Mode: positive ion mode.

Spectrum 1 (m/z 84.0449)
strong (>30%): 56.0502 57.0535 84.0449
Ion formula probably C4H6NO+. The call may need more than this one scan. RT = 12.0 min

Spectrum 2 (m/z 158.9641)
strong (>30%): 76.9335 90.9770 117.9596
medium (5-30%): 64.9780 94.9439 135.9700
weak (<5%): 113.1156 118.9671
Likely inorganic or metal-containing ion. (p = 0.80). RT = 12.1 min

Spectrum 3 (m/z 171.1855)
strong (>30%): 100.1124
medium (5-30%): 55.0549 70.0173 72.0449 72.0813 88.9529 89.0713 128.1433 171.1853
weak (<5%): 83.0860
Ion C10H23N2+, likely [M+H]+ of C10H22N2; structure open. (p = 0.88). RT = 12.1 min.
Peaks:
55.0549 = C4H7+
72.0813 = C4H10N+
100.1124 = C6H14N+
128.1433 = C8H18N+
171.1853 = C10H23N2+ precursor

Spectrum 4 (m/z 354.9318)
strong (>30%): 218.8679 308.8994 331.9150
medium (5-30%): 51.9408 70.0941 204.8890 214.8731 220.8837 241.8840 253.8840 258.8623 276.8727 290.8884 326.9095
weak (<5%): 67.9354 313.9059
Likely inorganic or metal-containing ion. (p = 0.80). RT = 12.1 min

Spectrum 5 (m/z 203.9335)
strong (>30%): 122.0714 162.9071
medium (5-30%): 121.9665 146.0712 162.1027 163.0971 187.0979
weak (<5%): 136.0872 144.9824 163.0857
Likely inorganic or metal-containing ion. This scan alone may not settle the call. (p = 0.78). RT = 12.1 min

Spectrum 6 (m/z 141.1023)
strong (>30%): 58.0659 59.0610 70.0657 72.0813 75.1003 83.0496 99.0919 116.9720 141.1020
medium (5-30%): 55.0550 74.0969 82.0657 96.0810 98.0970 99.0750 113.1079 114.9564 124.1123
Ion C7H13N2O+, likely [M+H]+ of C7H12N2O; structure open. (p = 0.86). RT = 12.1 min.
Peaks:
55.0550 = C4H7+
58.0659 = C3H8N+
59.0610 = C2H7N2+
70.0657 = C4H8N+
72.0813 = C4H10N+
74.0969 = C4H12N+
82.0657 = C5H8N+
83.0496 = C5H7O+
96.0810 = C6H10N+
98.0970 = C6H12N+
99.0919 = C5H11N2+
113.1079 = C6H13N2+
141.1020 = C7H13N2O+ precursor

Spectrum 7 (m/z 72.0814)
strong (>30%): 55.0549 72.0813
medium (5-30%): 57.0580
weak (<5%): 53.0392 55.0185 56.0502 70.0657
Ion formula probably C4H10N+. (p = 0.87). RT = 12.0 min.
Peaks:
55.0549 = C4H7+
56.0502 = C3H6N+
72.0813 = C4H10N+ precursor

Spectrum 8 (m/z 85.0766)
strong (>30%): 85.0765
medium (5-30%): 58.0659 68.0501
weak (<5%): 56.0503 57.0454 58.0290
Ion C4H9N2+, likely [M+H]+ of C4H8N2; structure open. (p = 0.71). RT = 12.0 min.
Peaks:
56.0503 = C3H6N+
57.0454 = C2H5N2+
58.0659 = C3H8N+
68.0501 = C4H6N+
85.0765 = C4H9N2+ precursor
Chance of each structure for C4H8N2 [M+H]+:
4-aminobutanenitrile, N#CCCCN, p=0.06
2-methylpropane-1,3-diimine, CC(C=N)C=N, p=0.04
none of these, p=0.90

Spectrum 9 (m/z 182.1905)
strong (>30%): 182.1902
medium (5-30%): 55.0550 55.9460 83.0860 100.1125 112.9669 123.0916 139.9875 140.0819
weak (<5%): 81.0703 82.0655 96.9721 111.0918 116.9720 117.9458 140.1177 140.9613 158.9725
Composition C12H24N+; not identified further. RT = 12.1 min

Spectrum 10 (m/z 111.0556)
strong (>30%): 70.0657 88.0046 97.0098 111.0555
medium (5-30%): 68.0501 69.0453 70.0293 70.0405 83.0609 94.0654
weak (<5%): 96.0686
Ion formula probably C5H7N2O+. May be an in-source fragment. RT = 12.0 min

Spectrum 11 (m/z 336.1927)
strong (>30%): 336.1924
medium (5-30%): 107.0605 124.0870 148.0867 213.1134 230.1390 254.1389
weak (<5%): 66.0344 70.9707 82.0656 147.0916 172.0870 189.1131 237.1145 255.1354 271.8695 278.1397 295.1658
Ion C18H22N7+, likely [M+H]+ of C18H21N7; structure open. (p = 0.87). RT = 12.1 min.
Peaks:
66.0344 = C4H4N+
82.0656 = C5H8N+
107.0605 = C6H7N2+
124.0870 = C6H10N3+
147.0916 = C9H11N2+
148.0867 = C8H10N3+
172.0870 = C10H10N3+
189.1131 = C10H13N4+
213.1134 = C12H13N4+
230.1390 = C12H16N5+
237.1145 = C14H13N4+
254.1389 = C14H16N5+
255.1354 = C13H15N6+
278.1397 = C16H16N5+
295.1658 = C16H19N6+
336.1924 = C18H22N7+ precursor

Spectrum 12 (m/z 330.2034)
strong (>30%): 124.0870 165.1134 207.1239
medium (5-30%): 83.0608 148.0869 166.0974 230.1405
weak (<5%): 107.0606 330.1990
Ion formula probably C16H24N7O+. This ion alone may not settle the call. (p = 0.81). RT = 12.1 min.
Peaks:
83.0608 = C4H7N2+
107.0606 = C6H7N2+
124.0870 = C6H10N3+
148.0869 = C8H10N3+
165.1134 = C8H13N4+
166.0974 = C8H12N3O+
207.1239 = C10H15N4O+
230.1405 = C12H16N5+

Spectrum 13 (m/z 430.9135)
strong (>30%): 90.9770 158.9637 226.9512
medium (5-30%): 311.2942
Likely inorganic or metal-containing ion. (p = 0.80). RT = 12.1 min

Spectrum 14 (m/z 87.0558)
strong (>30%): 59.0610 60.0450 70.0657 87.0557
Ion C3H7N2O+, likely [M+H]+ of C3H6N2O; structure open. (p = 0.72). RT = 12.1 min.
Peaks:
59.0610 = C2H7N2+
60.0450 = C2H6NO+
87.0557 = C3H7N2O+ precursor
Chance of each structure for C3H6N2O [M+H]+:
2-methyl-1,3-oxazet-2-amine, CC1(N)N=CO1, p=0.14
1-amino-3-methylaziridin-2-one, CC1C(=O)N1N, p=0.07
3-(methylamino)aziridin-2-one, CNC1NC1=O, p=0.07
none of these, p=0.72

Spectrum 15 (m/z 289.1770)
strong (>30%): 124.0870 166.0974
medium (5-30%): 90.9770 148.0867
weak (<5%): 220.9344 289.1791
Ion C14H21N6O+, likely [M+H]+ of C14H20N6O; structure open. (p = 0.88). RT = 12.1 min.
Peaks:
124.0870 = C6H10N3+
148.0867 = C8H10N3+
166.0974 = C8H12N3O+
289.1791 = C14H21N6O+ precursor

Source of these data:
Acquired on: Q Exactive Plus
Study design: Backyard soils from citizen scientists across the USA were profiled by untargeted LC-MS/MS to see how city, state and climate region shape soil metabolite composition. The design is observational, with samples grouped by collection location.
State: OK
Material: backyard soil
Method: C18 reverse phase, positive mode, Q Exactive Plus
Setting: city: Binger
Extract: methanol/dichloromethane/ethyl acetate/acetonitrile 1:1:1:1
Title: Universtiy of Oklahoma USA soils 2019
Repository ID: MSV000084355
